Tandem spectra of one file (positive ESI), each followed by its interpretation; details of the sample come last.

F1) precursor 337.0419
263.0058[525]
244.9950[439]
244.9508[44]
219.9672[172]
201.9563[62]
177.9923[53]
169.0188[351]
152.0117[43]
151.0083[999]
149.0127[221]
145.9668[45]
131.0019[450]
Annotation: Likely metal adduct ion. Retention 3.6 min.

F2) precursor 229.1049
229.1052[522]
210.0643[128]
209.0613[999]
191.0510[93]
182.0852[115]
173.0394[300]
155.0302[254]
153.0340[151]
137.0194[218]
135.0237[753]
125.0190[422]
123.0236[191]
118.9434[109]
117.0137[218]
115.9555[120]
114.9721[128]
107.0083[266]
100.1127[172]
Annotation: Likely inorganic or metal-containing ion. This scan alone may not settle the call. Retention 4.0 min.

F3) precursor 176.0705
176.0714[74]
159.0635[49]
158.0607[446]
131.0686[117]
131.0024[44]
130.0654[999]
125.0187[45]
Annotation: Tentative composition C10H10NO2+. This spectrum alone may not be enough to confirm it. Retention 4.3 min.
Assigned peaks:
  176.0714: C10H10NO2+ precursor
  158.0607: C10H8NO+ (loss of H2O)
  130.0654: C9H8N+ (loss of CH2O2)

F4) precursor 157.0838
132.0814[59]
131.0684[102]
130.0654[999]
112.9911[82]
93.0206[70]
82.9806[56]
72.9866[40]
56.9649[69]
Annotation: No confident match or formula. Retention 4.5 min.

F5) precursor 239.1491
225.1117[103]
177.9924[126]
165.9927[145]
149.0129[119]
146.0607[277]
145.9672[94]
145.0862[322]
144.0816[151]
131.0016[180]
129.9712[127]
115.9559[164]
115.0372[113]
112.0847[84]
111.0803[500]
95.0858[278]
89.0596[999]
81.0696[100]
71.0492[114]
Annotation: Likely formula C10H22O6 ([M+H]+, ion C10H23O6+). Retention 4.9 min.
Assigned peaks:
  145.0862: C7H13O3+ (loss of C3H10O3)
  111.0803: C7H11O+
  95.0858: C7H11+
  89.0596: C4H9O2+
  81.0696: C6H9+
  71.0492: C4H7O+
Ranked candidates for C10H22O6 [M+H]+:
  pentaethylene glycol, OCCOCCOCCOCCOCCO, p=0.35
  other, p=0.65

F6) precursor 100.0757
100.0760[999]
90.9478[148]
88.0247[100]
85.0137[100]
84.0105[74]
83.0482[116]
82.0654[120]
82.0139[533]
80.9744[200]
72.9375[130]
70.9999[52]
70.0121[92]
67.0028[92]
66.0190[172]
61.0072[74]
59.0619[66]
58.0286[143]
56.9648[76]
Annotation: Ion formula C5H10NO+; adduct and structure open. Retention 5.3 min.

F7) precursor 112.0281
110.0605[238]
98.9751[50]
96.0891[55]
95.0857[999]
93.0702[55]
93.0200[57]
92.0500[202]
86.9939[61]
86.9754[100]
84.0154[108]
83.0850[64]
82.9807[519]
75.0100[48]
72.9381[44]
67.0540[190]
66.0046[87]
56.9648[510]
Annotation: Not annotated. Retention 5.8 min.

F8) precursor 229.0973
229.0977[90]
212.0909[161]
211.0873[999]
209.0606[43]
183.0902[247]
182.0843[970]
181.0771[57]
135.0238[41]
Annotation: Likely formula C13H12N2O2 ([M+H]+, ion C13H13N2O2+). This scan alone may not settle the call. Retention 6.8 min.
Assigned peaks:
  229.0977: C13H13N2O2+ precursor
  211.0873: C13H11N2O+ (loss of H2O)
  182.0843: C12H10N2+•
  181.0771: C12H9N2+ (loss of CH4O2)
Ranked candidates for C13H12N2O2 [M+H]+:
  2-(2-aminoanilino)benzoic acid, Nc1ccccc1Nc1ccccc1C(=O)O, p=0.17
  1-(9H-pyrido[3,4-b]indol-1-yl)ethane-1,2-diol, OCC(O)c1nccc2c1[nH]c1ccccc12, p=0.08
  9-amino-1,2-dihydroacridine-1,2-diol, Nc1c2c(nc3ccccc13)C=CC(O)C2O, p=0.08
  other, p=0.67

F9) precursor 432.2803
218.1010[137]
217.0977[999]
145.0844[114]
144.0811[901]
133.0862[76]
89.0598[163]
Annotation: By mass alone: 144.0811 C10H10N+, 133.0862 C6H13O3+, 89.0598 C4H9O2+. Commonly read as 89.0598 (polyethylene glycol unit), though other structures fit. Retention 6.9 min.

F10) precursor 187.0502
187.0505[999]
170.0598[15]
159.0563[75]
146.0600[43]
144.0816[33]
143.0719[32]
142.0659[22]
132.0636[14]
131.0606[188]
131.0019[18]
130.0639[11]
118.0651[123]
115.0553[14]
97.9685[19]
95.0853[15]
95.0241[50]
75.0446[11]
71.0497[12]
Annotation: Tentative composition C10H7N2O2+. Retention 7.2 min.
Assigned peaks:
  187.0505: C10H7N2O2+ precursor
  159.0563: C9H7N2O+ (loss of CO)
  131.0606: C8H7N2+ (loss of C2O2)
  115.0553: C9H7+ (loss of CN2O2)
  95.0241: C4H3N2O+ (loss of C6H4O)

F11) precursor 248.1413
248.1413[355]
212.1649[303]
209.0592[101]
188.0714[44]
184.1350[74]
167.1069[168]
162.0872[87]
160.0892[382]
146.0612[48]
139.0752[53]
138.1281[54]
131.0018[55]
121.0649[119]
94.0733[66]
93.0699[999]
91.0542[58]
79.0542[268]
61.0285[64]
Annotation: Neutral losses: HCl to 212.1649. By mass alone: 138.1281 C9H16N+, 121.0649 C8H9O+, 93.0699 C7H9+, 91.0542 C7H7+, 79.0542 C6H7+, 61.0285 C2H5O2+. Retention 7.6 min.

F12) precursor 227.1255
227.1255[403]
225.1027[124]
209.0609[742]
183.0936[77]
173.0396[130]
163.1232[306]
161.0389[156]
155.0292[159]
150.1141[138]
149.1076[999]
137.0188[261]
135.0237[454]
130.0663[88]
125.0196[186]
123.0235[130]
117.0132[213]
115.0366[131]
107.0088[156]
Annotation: By mass alone: 163.1232 C10H15N2+, 149.1076 C9H13N2+. Retention 8.1 min.

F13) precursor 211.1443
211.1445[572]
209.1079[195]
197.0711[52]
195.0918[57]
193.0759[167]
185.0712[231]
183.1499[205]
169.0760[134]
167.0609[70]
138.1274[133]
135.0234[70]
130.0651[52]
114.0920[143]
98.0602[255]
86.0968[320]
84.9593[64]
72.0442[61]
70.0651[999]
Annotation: [M+H]+ of C11H18N2O2; a weak lead is Cyclo(proline-leucine), CC(C)CC1NC(=O)C2CCCN2C1=O or something close to it. Likely class: Carboxylic acids and derivatives. Retention 8.8 min.
Assigned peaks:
  211.1445: C11H19N2O2+ precursor
  183.1499: C10H19N2O+ (loss of CO)
  138.1274: C9H16N+ (loss of C2H3NO2)
  130.0651: C9H8N+ (loss of C2H11NO2)
  114.0920: C6H12NO+ (loss of C5H7NO)
  98.0602: C5H8NO+
  86.0968: C5H12N+
  72.0442: C3H6NO+
  70.0651: C4H8N+
Ranked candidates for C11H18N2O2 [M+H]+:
  Cyclo(proline-leucine), CC(C)CC1NC(=O)C2CCCN2C1=O, p=0.58
  other, p=0.42

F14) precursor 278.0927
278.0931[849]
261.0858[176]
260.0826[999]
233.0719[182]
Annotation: Likely Indirubin-3'-monoxime, O=Nc1c(-c2c(O)[nH]c3ccccc23)[nH]c2ccccc12 (C16H11N3O2, [M+H]+). Likely class: Indoles and derivatives. Retention 9.2 min.
Assigned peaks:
  278.0931: C16H12N3O2+ precursor
  260.0826: C16H10N3O+ (loss of H2O)
  233.0719: C15H9N2O+ (loss of CH3NO)
Ranked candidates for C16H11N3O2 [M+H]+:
  Indirubin-3'-monoxime, O=Nc1c(-c2c(O)[nH]c3ccccc23)[nH]c2ccccc12, p=0.75
  3-(5-amino-2-hydroxy-1H-indol-3-yl)indol-2-one, Nc1ccc2[nH]c(O)c(C3=c4ccccc4=NC3=O)c2c1, p=0.08
  other, p=0.17

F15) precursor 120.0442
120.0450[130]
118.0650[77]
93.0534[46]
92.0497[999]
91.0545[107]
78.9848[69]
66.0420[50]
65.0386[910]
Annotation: Likely 2-Aminobenzoic acid, Nc1ccccc1C(=O)O or a close isomer (C7H7NO2, [M+H-H2O]+). Retention 9.8 min.
Assigned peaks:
  120.0450: C7H6NO+ precursor
  92.0497: C6H6N+ (loss of CO)
  65.0386: C5H5+ (loss of C2HNO)
Ranked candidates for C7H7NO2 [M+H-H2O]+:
  2-Aminobenzoic acid, Nc1ccccc1C(=O)O, p=0.47
  other, p=0.53

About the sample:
Mass spectrometer: maXis
Preparation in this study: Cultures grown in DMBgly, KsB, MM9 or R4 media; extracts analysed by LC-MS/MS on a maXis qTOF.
Run type: medium control
Medium: DMBgly
Study: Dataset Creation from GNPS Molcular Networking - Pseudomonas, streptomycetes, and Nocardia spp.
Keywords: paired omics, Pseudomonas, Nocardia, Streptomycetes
